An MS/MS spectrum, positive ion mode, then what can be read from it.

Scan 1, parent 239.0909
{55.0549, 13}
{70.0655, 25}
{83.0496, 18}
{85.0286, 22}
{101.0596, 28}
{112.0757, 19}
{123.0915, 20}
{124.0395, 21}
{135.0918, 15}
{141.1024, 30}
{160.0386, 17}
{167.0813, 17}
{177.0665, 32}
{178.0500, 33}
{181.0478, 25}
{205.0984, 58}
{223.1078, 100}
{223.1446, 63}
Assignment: Fragments with one fitting formula: 123.0915 C7H11N2+, 101.0596 C5H9O2+, 85.0286 C4H5O2+, 83.0496 C5H7O+, 70.0655 C4H8N+. RT = 40 s

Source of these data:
Source: Homo sapiens
MS platform: Q Exactive
Preparation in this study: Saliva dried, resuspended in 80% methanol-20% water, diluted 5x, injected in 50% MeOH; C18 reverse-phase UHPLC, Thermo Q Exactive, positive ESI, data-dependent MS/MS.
Sample metadata: extract: 80% methanol; material: saliva; time: 12:00 h
Project: SEED - Saliva Dataset
